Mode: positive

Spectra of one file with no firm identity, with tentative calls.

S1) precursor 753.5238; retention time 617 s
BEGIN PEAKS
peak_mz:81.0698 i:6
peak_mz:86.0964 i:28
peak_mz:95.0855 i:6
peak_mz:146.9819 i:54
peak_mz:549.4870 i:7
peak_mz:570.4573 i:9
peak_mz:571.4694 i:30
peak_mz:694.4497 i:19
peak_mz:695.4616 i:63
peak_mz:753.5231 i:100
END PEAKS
Probably PC 32:2, C40H76NO8P, as [M+Na]+. What was isolated is the M+1 isotope of that ion.

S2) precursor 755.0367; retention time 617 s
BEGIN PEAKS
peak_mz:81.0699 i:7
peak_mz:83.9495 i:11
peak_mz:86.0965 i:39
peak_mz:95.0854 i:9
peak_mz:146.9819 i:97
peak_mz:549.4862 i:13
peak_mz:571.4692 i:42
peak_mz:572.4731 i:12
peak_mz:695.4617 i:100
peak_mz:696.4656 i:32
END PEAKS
By mass alone: 95.0854 C7H11+, 86.0965 C5H12N+, 81.0699 C6H9+. Often a marker: 86.0965 (leucine or isoleucine immonium); isomers are possible.

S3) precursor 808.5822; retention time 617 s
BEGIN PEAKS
peak_mz:86.0964 i:6 ann:C5H12N+
peak_mz:146.9819 i:12 ann:C2H5NaO4P+
peak_mz:625.5167 i:10
peak_mz:749.5086 i:19 ann:C41H75NaO8P+ (C3H9N lost)
peak_mz:808.5827 i:100 ann:precursor
END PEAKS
Probably PC 36:2, C44H84NO8P, as [M+Na]+.

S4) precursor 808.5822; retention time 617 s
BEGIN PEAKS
peak_mz:86.0964 i:8 ann:C5H12N+
peak_mz:146.9818 i:14 ann:C2H5NaO4P+
peak_mz:625.5162 i:12
peak_mz:749.5080 i:22 ann:C41H75NaO8P+ (C3H9N lost)
peak_mz:808.5823 i:100 ann:precursor
END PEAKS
Probably PC 36:2, C44H84NO8P, as [M+Na]+.

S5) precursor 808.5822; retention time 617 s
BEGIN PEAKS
peak_mz:146.9819 i:12 ann:C2H5NaO4P+
peak_mz:625.5162 i:11
peak_mz:749.5086 i:20 ann:C41H75NaO8P+ (C3H9N lost)
peak_mz:808.5826 i:100 ann:precursor
END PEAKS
Probably PC 36:2, C44H84NO8P, as [M+Na]+.

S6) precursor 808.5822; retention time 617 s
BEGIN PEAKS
peak_mz:146.9818 i:12 ann:C2H5NaO4P+
peak_mz:625.5165 i:11
peak_mz:749.5081 i:21 ann:C41H75NaO8P+ (C3H9N lost)
peak_mz:808.5819 i:100 ann:precursor
END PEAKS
Probably PC 36:2, C44H84NO8P, as [M+Na]+.

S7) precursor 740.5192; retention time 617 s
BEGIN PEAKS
peak_mz:120.9662 i:13
peak_mz:164.0084 i:20 ann:C2H8NNaO4P+
peak_mz:577.5187 i:4 ann:C37H69O4+
peak_mz:599.5009 i:9 ann:C37H68NaO4+
peak_mz:697.4773 i:13 ann:C37H71NaO8P+ (C2H5N lost)
peak_mz:740.5196 i:100 ann:precursor
END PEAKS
Probably PE 34:1, C39H76NO8P, as [M+Na]+.

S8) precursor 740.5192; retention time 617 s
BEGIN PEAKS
peak_mz:120.9661 i:11
peak_mz:164.0084 i:17 ann:C2H8NNaO4P+
peak_mz:599.4997 i:9 ann:C37H68NaO4+
peak_mz:697.4763 i:12 ann:C37H71NaO8P+ (C2H5N lost)
peak_mz:740.5187 i:100 ann:precursor
END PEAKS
Probably PE 34:1, C39H76NO8P, as [M+Na]+.

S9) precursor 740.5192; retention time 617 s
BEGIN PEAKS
peak_mz:120.9661 i:11
peak_mz:164.0083 i:17 ann:C2H8NNaO4P+
peak_mz:697.4775 i:13 ann:C37H71NaO8P+ (C2H5N lost)
peak_mz:740.5194 i:100 ann:precursor
END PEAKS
Probably PE 34:1, C39H76NO8P, as [M+Na]+. This scan alone may not settle the call.

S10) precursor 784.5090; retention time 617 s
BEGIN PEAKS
peak_mz:120.9661 i:18
peak_mz:146.9818 i:24 ann:C2H5NaO4P+
peak_mz:207.9982 i:100 ann:C3H8NNaO6P+
peak_mz:577.5183 i:16
peak_mz:725.4986 i:26
END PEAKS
Ion C40H76NNaO10P+, likely [M+Na]+ of C40H76NO10P; structure open. Class: Glycerophospholipids.

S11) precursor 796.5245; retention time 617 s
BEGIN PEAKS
peak_mz:86.0964 i:8 ann:C5H12N+
peak_mz:162.9558 i:10 ann:C2H5KO4P+
peak_mz:737.4512 i:33 ann:C39H71KO8P+ (C3H9N lost)
peak_mz:796.5249 i:100 ann:precursor
END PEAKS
Probably PC 34:2, C42H80NO8P, as [M+K]+. This ion alone may not settle the call.

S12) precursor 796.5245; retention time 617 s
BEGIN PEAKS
peak_mz:86.0964 i:8 ann:C5H12N+
peak_mz:162.9557 i:10 ann:C2H5KO4P+
peak_mz:737.4511 i:33 ann:C39H71KO8P+ (C3H9N lost)
peak_mz:796.5247 i:100 ann:precursor
END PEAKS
Probably PC 34:2, C42H80NO8P, as [M+K]+. This ion alone may not settle the call.

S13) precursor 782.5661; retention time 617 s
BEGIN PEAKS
peak_mz:83.0855 i:4 ann:C6H11+
peak_mz:86.0964 i:32 ann:C5H12N+
peak_mz:86.9526 i:5
peak_mz:95.0856 i:9 ann:C7H11+
peak_mz:146.9819 i:31 ann:C2H5NaO4P+
peak_mz:577.5170 i:6 ann:C35H70NaO4+
peak_mz:599.5006 i:31 ann:C37H68NaO4+
peak_mz:723.4929 i:59 ann:C39H73NaO8P+ (C3H9N lost)
peak_mz:724.4973 i:5
peak_mz:782.5662 i:100 ann:precursor
END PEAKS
Probably PC 34:1, C42H82NO8P, as [M+Na]+.

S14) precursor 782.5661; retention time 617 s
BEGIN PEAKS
peak_mz:83.0855 i:4 ann:C6H11+
peak_mz:86.0964 i:32 ann:C5H12N+
peak_mz:86.9527 i:5
peak_mz:95.0855 i:9 ann:C7H11+
peak_mz:146.9819 i:31 ann:C2H5NaO4P+
peak_mz:577.5194 i:6 ann:C37H69O4+
peak_mz:599.5010 i:32 ann:C37H68NaO4+
peak_mz:723.4927 i:57 ann:C39H73NaO8P+ (C3H9N lost)
peak_mz:724.4982 i:5
peak_mz:782.5665 i:100 ann:precursor
END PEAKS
Probably PC 34:1, C42H82NO8P, as [M+Na]+.

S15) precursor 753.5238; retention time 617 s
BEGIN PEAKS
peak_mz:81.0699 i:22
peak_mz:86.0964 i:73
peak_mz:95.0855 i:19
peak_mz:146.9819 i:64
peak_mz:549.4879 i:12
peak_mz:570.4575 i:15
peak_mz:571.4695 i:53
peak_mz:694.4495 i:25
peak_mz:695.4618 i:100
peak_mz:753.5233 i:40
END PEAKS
Probably PC 32:2, C40H76NO8P, as [M+Na]+. What was isolated is the M+1 isotope of that ion.

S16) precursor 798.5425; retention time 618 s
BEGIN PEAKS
peak_mz:86.0965 i:42 ann:C5H12N+
peak_mz:162.9559 i:32 ann:C2H5KO4P+
peak_mz:739.4673 i:100 ann:C39H73KO8P+ (C3H9N lost)
peak_mz:798.5408 i:97 ann:precursor
END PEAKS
Tentatively the lipid PC 34:1 (C42H82NO8P, [M+K]+).

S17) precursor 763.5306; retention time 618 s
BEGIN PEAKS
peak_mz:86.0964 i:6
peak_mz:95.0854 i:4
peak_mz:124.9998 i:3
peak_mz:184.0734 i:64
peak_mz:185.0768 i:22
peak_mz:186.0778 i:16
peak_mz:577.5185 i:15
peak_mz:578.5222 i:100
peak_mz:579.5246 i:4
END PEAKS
Composition C40H77NO10P+; not identified further. What was isolated is the M+1 isotope of that ion.

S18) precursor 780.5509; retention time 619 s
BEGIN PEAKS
peak_mz:146.9819 i:13 ann:C2H5NaO4P+
peak_mz:597.4849 i:12
peak_mz:721.4775 i:21 ann:C39H71NaO8P+ (C3H9N lost)
peak_mz:780.5511 i:100 ann:precursor
END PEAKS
Probably PC 34:2, C42H80NO8P, as [M+Na]+.

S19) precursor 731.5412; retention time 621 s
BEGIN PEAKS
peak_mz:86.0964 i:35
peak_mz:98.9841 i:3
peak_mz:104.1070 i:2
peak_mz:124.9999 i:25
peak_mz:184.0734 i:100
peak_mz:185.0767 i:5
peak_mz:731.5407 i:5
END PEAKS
Composition C40H77NO8P+; not identified further. Class: Glycerophospholipids. What was isolated is the M+1 isotope of that ion.

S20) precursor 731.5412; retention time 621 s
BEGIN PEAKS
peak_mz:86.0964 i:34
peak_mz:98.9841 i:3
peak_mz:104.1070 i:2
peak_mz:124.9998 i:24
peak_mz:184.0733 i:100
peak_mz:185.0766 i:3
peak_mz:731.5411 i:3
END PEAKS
Composition C40H77NO8P+; not identified further. Class: Glycerophospholipids. What was isolated is the M+1 isotope of that ion.

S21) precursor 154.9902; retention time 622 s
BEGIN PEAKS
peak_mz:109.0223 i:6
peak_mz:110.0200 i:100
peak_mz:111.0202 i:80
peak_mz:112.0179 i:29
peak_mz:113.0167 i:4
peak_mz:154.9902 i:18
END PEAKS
Reads as inorganic or metal-containing ion. This scan alone may not settle the call.

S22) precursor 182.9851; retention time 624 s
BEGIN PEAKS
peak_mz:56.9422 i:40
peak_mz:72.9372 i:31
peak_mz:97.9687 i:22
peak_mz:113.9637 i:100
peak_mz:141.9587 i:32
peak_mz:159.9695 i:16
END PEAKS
Reads as inorganic or metal-containing ion.

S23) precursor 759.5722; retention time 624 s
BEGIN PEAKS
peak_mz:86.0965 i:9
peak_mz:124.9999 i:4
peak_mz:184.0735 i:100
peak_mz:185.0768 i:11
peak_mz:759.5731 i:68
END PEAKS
Lipid PC 34:2 (C42H80NO8P, [M+H]+); chains and positions are not fixed. What was isolated is the M+1 isotope of that ion.

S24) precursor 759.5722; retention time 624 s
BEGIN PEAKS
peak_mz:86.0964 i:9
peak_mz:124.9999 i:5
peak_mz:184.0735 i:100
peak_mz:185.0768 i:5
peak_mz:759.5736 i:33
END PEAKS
Lipid PC 34:2 (C42H80NO8P, [M+H]+); chains and positions are not fixed. What was isolated is the M+1 isotope of that ion.

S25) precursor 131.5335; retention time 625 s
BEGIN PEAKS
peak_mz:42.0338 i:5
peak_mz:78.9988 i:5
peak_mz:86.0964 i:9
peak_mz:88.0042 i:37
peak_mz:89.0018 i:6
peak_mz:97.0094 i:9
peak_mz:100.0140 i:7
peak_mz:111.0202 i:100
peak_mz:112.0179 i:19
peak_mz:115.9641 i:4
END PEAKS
No confident match or formula.

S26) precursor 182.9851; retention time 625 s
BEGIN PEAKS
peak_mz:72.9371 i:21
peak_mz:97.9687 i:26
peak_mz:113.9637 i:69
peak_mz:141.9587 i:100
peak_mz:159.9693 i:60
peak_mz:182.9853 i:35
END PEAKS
Reads as inorganic or metal-containing ion.

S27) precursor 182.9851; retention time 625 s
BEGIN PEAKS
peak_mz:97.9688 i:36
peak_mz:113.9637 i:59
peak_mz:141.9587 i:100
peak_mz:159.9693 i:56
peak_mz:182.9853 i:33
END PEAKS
Reads as inorganic or metal-containing ion.

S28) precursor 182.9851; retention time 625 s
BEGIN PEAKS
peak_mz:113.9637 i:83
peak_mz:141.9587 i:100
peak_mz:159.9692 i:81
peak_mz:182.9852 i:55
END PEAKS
Reads as inorganic or metal-containing ion.

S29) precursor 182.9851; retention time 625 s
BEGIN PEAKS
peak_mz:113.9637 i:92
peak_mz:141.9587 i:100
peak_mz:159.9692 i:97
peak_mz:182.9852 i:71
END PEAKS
Reads as inorganic or metal-containing ion.

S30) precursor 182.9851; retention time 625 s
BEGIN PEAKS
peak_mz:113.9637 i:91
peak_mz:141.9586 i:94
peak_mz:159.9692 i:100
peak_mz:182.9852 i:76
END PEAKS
Reads as inorganic or metal-containing ion. This scan alone may not settle the call.

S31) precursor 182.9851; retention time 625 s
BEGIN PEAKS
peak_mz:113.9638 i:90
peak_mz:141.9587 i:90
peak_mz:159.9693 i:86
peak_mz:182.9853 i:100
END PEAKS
Reads as inorganic or metal-containing ion. This scan alone may not settle the call.

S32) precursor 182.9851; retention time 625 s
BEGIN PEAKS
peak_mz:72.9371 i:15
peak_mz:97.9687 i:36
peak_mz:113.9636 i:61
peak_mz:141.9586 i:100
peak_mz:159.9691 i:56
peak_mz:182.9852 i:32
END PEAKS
Reads as inorganic or metal-containing ion.

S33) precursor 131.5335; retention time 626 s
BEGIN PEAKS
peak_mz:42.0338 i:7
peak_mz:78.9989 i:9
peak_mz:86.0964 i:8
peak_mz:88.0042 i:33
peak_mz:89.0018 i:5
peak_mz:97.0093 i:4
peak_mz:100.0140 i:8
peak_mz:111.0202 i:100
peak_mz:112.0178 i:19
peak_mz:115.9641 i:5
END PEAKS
Unassigned.

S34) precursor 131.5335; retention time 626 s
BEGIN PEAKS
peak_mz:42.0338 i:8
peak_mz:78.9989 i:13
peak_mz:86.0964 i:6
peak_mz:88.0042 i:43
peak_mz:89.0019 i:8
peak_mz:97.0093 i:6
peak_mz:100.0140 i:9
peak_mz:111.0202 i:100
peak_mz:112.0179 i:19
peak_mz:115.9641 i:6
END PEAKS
No confident match or formula.
